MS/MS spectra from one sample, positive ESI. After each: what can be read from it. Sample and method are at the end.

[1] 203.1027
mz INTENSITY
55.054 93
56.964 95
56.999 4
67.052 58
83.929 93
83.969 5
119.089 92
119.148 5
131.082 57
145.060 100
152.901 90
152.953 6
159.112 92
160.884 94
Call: The ion is C11H16NaO2+. This ion alone may not settle the call. Some main peaks are unassigned, so the spectrum may be mixed. It comes off at 1548 s.

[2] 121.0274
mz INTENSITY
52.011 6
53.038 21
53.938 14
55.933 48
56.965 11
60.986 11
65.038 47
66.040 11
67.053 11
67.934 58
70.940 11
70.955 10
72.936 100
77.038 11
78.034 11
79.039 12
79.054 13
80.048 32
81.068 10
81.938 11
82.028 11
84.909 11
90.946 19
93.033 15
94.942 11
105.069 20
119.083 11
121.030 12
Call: Tentative composition C7H5O2+. Some main peaks are unassigned, so the spectrum may be mixed. It comes off at 284 s.

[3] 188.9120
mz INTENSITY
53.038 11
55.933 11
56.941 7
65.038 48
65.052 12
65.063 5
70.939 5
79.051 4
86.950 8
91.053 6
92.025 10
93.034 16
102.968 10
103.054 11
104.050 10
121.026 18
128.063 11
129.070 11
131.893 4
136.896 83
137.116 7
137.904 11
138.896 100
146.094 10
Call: Reads as inorganic or metal-containing ion. A better scan would help confirm this. (p = 0.78). It comes off at 895 s.

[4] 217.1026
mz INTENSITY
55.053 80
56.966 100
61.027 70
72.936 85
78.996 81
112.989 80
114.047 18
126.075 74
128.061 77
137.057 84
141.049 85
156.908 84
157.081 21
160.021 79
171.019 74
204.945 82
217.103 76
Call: Losses from the precursor: C2H4O2 to 157.081. By mass alone: 61.027 C2H5O2+, 55.053 C4H7+. It comes off at 1084 s.

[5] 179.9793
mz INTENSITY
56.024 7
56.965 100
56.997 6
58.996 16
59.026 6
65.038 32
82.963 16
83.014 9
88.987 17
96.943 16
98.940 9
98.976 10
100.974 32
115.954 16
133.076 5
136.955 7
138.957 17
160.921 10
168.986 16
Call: No confident match or formula. It comes off at 86 s.

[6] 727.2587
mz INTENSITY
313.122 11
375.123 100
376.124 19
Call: Tentative formulas, best first: C28H48NaO20+ (92% of fragment height). It comes off at 305 s.

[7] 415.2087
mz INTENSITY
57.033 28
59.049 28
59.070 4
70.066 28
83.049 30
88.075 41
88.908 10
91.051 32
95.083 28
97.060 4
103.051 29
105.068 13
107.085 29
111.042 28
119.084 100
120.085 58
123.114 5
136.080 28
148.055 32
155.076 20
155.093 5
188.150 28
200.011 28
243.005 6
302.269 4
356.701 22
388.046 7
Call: By mass alone: 107.085 C8H11+, 88.075 C4H10NO+, 83.049 C5H7O+, 59.049 C3H7O+, 57.033 C3H5O+. It comes off at 1712 s.

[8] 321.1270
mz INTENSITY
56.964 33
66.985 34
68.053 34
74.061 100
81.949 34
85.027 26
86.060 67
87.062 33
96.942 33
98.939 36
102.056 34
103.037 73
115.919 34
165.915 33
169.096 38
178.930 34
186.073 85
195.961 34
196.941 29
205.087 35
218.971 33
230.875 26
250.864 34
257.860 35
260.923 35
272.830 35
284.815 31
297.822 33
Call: Tentative composition C12H21N2O8+. Some main peaks are unassigned, so the spectrum may be mixed. It comes off at 93 s.

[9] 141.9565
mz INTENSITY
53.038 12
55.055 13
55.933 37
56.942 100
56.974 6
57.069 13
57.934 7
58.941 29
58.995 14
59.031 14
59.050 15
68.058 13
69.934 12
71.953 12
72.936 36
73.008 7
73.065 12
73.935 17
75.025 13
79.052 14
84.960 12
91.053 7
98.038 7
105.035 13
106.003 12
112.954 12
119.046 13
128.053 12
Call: Unknown. It comes off at 9 s.

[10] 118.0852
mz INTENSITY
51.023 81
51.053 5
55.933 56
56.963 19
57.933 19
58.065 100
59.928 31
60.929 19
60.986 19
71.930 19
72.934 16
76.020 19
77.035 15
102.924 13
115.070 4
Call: The ion is C5H12NO2+. Some main peaks are unassigned, so the spectrum may be mixed. It comes off at 220 s.

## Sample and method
Organism: Brachypodium distachyon
Acquired on: 6520 Quadrupole Time-of-Flight LC/MS
Study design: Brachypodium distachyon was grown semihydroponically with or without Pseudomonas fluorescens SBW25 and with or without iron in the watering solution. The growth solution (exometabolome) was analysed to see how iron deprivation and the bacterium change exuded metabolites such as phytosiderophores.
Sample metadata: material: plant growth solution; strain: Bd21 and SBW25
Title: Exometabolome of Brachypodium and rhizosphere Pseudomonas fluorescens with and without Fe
